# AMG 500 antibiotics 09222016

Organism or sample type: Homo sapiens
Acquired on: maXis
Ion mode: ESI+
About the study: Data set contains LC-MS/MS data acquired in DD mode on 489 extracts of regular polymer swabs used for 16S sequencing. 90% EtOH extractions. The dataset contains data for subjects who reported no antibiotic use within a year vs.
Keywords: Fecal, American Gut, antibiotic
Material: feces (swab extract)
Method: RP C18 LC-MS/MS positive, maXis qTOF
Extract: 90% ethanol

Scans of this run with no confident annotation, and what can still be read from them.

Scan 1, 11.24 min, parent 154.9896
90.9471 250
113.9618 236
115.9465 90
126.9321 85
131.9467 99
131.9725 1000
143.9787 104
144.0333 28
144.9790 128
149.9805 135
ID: Reads as inorganic or metal-containing ion. Confidence 0.80.

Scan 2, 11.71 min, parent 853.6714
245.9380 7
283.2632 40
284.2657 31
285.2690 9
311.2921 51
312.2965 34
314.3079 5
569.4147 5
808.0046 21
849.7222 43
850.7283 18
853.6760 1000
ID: Ion formula probably C48H94NaO10+. This ion alone may not settle the call.

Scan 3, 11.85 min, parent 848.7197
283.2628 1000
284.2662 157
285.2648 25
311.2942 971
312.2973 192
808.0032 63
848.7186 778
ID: [M+NH4]+ of C48H94O10; a weak lead is CCCCCCCCCCCCCCCCCC(=O)OCCOCCOCCOCCOCCOCCOCCOC(=O)CCCCCCCCCCCCCCC or something close to it. Class: Glycerolipids. Confidence 0.53.
Peaks:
  283.2628: C18H35O2+
  311.2942: C20H39O2+
  848.7186: C48H98NO10+ (precursor)
Chance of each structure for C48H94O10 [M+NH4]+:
  0.44 CCCCCCCCCCCCCCCCCC(=O)OCCOCCOCCOCCOCCOCCOCCOC(=O)CCCCCCCCCCCCCCC
  0.56 something else

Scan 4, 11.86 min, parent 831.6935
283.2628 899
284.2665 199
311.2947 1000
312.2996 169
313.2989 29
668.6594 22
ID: Ion formula probably C48H95O10+. This ion alone may not settle the call. Confidence 0.88.
Peaks:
  283.2628: C18H35O2+
  311.2947: C20H39O2+

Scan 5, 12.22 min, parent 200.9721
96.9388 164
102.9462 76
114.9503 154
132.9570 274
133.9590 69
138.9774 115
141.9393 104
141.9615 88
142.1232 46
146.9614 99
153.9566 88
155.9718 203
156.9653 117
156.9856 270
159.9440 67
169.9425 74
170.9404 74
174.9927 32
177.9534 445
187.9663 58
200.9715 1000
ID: Reads as inorganic or metal-containing ion. Confidence 0.80.

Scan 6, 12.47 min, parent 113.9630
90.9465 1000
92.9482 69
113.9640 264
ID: Probably not a sample metabolite as such: iron adduct ion, FeC2H4NO+. A better scan would help confirm this. Confidence 0.94.

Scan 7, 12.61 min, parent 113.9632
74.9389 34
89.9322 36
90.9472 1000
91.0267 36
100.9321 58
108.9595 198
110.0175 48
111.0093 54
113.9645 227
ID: Probably not a sample metabolite as such: iron adduct ion, FeC2H4NO+. A better scan would help confirm this. Confidence 0.94.

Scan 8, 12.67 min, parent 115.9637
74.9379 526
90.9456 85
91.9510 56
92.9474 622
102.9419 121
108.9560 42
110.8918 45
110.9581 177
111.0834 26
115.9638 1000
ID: Reads as inorganic or metal-containing ion. Confidence 0.80.

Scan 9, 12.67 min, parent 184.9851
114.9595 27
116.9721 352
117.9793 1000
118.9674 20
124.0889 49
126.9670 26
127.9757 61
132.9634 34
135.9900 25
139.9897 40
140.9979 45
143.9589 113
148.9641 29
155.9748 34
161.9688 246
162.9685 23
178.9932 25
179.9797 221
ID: Reads as inorganic or metal-containing ion. Confidence 0.80.

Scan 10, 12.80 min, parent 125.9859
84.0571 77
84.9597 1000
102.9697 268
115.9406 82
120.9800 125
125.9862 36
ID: Probably not a sample metabolite as such: calcium adduct ion, CaC3H4NO2+. Confidence 0.89.

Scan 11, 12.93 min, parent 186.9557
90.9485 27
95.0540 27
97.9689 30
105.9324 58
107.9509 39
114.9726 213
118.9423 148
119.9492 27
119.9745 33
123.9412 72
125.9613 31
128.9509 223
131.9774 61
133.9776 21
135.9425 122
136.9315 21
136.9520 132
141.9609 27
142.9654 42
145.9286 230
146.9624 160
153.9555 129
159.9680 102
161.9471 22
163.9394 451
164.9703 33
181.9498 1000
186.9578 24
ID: Reads as inorganic or metal-containing ion. Confidence 0.80.

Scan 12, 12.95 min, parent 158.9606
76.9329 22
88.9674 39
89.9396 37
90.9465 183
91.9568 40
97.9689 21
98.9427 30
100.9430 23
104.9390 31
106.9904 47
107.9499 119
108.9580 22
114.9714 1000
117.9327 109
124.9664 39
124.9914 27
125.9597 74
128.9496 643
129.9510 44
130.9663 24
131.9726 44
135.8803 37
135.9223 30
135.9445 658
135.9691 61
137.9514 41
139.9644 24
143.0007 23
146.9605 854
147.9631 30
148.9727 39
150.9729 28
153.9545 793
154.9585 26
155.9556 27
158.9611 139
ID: Reads as inorganic or metal-containing ion. Confidence 0.80.

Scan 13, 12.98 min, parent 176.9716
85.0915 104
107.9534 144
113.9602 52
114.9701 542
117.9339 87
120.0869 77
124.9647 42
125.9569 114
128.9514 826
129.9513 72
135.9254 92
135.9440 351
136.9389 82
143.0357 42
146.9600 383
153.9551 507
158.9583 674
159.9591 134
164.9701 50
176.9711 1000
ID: Reads as inorganic or metal-containing ion. Confidence 0.80.

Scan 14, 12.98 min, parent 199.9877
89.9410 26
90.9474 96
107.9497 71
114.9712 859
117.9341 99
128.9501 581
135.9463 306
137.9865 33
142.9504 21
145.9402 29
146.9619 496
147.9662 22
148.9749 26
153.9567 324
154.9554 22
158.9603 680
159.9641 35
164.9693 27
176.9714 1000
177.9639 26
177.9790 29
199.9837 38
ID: Reads as inorganic or metal-containing ion. Confidence 0.80.

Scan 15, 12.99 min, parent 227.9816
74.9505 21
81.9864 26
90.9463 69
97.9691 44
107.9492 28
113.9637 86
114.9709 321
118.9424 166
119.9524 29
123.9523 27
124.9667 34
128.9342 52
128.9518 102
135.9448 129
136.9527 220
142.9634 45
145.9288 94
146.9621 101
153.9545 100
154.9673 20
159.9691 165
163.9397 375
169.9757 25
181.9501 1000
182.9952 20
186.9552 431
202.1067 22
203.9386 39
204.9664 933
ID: Reads as inorganic or metal-containing ion. Confidence 0.80.

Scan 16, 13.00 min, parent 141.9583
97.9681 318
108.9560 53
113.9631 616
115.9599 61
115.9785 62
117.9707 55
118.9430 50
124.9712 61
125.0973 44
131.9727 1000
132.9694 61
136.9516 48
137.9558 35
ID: Reads as inorganic or metal-containing ion. Confidence 0.80.

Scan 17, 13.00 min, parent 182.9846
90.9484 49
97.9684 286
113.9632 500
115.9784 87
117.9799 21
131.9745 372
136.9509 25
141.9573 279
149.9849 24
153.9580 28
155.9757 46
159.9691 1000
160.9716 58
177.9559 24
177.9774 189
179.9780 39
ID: Reads as inorganic or metal-containing ion. Confidence 0.80.

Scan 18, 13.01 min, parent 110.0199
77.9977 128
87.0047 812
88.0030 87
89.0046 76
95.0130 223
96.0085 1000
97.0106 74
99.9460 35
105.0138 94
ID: Probably not a sample metabolite as such: magnesium adduct ion, MgC2H4N3O+. A better scan would help confirm this. Confidence 0.90.
